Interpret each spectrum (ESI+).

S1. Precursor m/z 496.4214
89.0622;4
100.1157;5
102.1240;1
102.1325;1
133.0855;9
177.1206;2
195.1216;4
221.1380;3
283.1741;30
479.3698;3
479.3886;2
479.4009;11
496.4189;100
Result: Best ion formula, uncertain: C26H58NO7+. This scan alone may not settle the call. Estimated probability 0.70. RT 2.5 min.
Fragment ions: 195.1216 C8H19O5+; 283.1741 C12H27O7+; 496.4189 C26H58NO7+ precursor
Possible structures for C26H54O7 [M+NH4]+ (probability): 3,6,9,12,15,18-Hexaoxadotriacontan-1-ol, CCCCCCCCCCCCCCOCCOCCOCCOCCOCCOCCO: 0.27; other: 0.73

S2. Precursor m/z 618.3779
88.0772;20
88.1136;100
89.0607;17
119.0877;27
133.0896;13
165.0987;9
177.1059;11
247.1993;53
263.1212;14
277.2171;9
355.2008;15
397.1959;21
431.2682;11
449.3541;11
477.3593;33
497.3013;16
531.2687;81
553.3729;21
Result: Precursor loses C2H8NO4P to 477.3593. Fragments with one fitting formula: 89.0607 C4H9O2+. RT 2.6 min.

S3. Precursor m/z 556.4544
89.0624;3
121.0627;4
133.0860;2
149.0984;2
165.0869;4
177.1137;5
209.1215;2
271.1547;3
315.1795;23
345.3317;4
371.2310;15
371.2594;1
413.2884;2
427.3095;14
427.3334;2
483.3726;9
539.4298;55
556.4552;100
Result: C32H62NO6+; most likely C32H58O6 as [M+NH4]+. No structure assigned. This scan alone may not settle the call. Estimated probability 0.77. RT 3.4 min.
Fragment ions: 271.1547 C14H23O5+; 315.1795 C16H27O6+; 413.2884 C23H41O6+; 539.4298 C32H59O6+ loss of NH3; 556.4552 C32H62NO6+ precursor
Possible structures for C32H58O6 [M+NH4]+ (probability): CCCCCCCCOCCOCCOCCOCCOCCOc1ccc(C(C)(C)CC(C)(C)C)cc1 (in silico): 0.09; CCCCC(CC)COCCOCCOCCOCCOCCOc1ccc(C(C)(C)CC(C)(C)C)cc1 (in silico): 0.04; other: 0.87

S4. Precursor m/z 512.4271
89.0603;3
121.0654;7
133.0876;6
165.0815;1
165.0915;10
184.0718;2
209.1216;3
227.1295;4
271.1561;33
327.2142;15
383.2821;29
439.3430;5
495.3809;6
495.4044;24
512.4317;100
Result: C30H58NO5+; most likely C30H54O5 as [M+NH4]+. No structure assigned. RT 3.6 min.

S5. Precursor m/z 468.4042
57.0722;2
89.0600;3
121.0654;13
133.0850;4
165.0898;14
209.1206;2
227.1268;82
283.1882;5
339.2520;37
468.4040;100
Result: Best ion formula, uncertain: C28H54NO4+. Class: Benzene and substituted derivatives. Estimated probability 0.81. RT 3.8 min.
Fragment ions: 121.0654 C8H9O+; 165.0898 C10H13O2+; 227.1268 C12H19O4+; 283.1882 C16H27O4+; 339.2520 C20H35O4+; 468.4040 C28H54NO4+ precursor

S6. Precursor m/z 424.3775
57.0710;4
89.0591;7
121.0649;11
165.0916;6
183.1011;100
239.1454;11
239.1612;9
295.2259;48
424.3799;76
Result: Best ion formula, uncertain: C26H50NO3+. Estimated probability 0.66. RT 3.9 min.
Fragment ions: 121.0649 C8H9O+; 165.0916 C10H13O2+; 183.1011 C10H15O3+; 295.2259 C18H31O3+; 424.3799 C26H50NO3+ precursor

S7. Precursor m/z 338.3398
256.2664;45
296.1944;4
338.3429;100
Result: Best ion formula, uncertain: C22H44NO+. This scan alone may not settle the call. RT 4.2 min.

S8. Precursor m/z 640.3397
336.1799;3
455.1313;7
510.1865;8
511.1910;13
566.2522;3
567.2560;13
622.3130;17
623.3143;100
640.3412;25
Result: Precursor loses NH3 to 623.3143. Tentative formulas, best first: C31H50N3O11+ 0.22. RT 4.5 min.

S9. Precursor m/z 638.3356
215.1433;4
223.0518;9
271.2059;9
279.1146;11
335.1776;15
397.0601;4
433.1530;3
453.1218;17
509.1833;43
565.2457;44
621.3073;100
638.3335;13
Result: Best ion formula, uncertain: C33H54NO7P2+. Estimated probability 0.59. RT 4.7 min.
Fragment ions: 223.0518 C11H12O3P+; 271.2059 C19H27O+; 453.1218 C21H27O7P2+; 509.1833 C25H35O7P2+; 565.2457 C29H43O7P2+ loss of C4H11N; 621.3073 C33H51O7P2+ loss of NH3; 638.3335 C33H54NO7P2+ precursor
Possible structures for C33H50O7P2 [M+NH4]+ (probability): CC(C)(C)c1ccc(OP2OCC3(CO2)COP(=O)(Oc2ccc(C(C)(C)C)cc2C(C)(C)C)OC3)c(C(C)(C)C)c1: 0.39; other: 0.61

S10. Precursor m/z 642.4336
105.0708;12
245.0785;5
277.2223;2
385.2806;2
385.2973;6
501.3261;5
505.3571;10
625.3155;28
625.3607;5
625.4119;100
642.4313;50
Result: Best ion formula, uncertain: C38H60NO7+. Estimated probability 0.51. RT 4.9 min.
Fragment ions: 105.0708 C8H9+; 625.4119 C38H57O7+ loss of NH3; 642.4313 C38H60NO7+ precursor
Possible structures for C38H56O7 [M+NH4]+ (probability): CCCCCCCCCCCCCCCC(=O)OCC(O)C1OC(c2ccc(C)cc2)OC2COC(c3ccc(C)cc3)OC21 (in silico): 0.10; other: 0.90

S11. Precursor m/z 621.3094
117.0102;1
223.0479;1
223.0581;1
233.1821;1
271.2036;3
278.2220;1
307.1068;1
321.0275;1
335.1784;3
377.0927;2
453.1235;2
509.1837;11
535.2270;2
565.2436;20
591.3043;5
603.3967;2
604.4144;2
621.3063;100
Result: C33H51O7P2+; most likely C33H50O7P2 as [M+H]+. No structure assigned. This scan alone may not settle the call. Estimated probability 0.85. RT 4.9 min.
Fragment ions: 223.0479 C4H17O6P2+; 271.2036 C19H27O+; 321.0275 C11H15O7P2+; 377.0927 C15H23O7P2+; 453.1235 C21H27O7P2+; 509.1837 C25H35O7P2+; 565.2436 C29H43O7P2+ loss of C4H8; 621.3063 C33H51O7P2+ precursor
Possible structures for C33H50O7P2 [M+H]+ (probability): CC(C)(C)c1ccc(OP2OCC3(CO2)COP(=O)(Oc2ccc(C(C)(C)C)cc2C(C)(C)C)OC3)c(C(C)(C)C)c1: 0.29; CC(C)(C)c1ccc(OP2(=O)OCC3(CO2)COP(=O)(c2ccc(C(C)(C)C)cc2C(C)(C)C)OC3)c(C(C)(C)C)c1 (in silico): 0.03; other: 0.68

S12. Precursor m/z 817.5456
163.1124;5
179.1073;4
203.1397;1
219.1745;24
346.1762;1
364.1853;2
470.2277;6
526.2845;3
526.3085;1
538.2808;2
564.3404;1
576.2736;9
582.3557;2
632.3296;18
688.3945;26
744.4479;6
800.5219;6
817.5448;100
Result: Precursor loses NH3 to 800.5219. Fragments with one fitting formula: 163.1124 C11H15O+. RT 5.0 min.

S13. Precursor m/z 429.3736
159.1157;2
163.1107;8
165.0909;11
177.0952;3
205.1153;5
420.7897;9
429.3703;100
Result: Best ion formula, uncertain: C29H49O2+. This spectrum alone may not be enough to confirm it. Estimated probability 0.59. RT 6.8 min.
Fragment ions: 159.1157 C12H15+; 163.1107 C11H15O+; 165.0909 C10H13O2+; 429.3703 C29H49O2+ precursor
Possible structures for C29H48O2 [M+H]+ (probability): CCC(CCC(C)C1CCC2C3C(=O)C=C4CC(O)CCC4(C)C3CCC12C)C(C)C: 0.19; Stigmastane-3,6-dione, CCC(CCC(C)C1CCC2C3CC(=O)C4CC(=O)CCC4(C)C3CCC12C)C(C)C: 0.03; CCC(CCC(C)C1CCC2C3C(C=O)=C4CC(O)CCC4(C)C3CCC12C)C(C)C: 0.03; other: 0.75

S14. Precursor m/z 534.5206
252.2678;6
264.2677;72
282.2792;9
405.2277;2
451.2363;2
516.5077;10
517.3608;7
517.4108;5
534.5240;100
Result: Best ion formula, uncertain: C35H68NO2+. This ion alone may not settle the call. Estimated probability 0.85. RT 7.2 min.
Fragment ions: 252.2678 C17H34N+; 264.2677 C18H34N+; 282.2792 C18H36NO+; 534.5240 C35H68NO2+ precursor

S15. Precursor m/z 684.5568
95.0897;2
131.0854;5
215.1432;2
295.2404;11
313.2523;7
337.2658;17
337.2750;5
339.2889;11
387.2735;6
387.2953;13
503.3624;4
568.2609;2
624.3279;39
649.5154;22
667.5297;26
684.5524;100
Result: Best ion formula, uncertain: C43H74NO5+. This scan alone may not settle the call. Estimated probability 0.75. RT 7.3 min.
Fragment ions: 131.0854 C10H11+; 215.1432 C15H19O+; 295.2404 C22H31+; 313.2523 C22H33O+; 337.2750 C21H37O3+; 339.2889 C21H39O3+; 387.2735 C24H37NO3+•; 649.5154 C43H69O4+ loss of H2O + NH3; 667.5297 C43H71O5+ loss of NH3; 684.5524 C43H74NO5+ precursor

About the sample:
Source: Rattus norvegicus
Method: positive mode
Treatment: 10 minutes exercise
Material: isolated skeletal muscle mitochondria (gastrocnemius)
Strain: high capacity runner (HCR)
Project: Metabolomics Workbench ST000671 - GNPS - LCR/HCR rat mitochondrial study
Tags: Metabolomics Workbench, ST000671, MS analysis
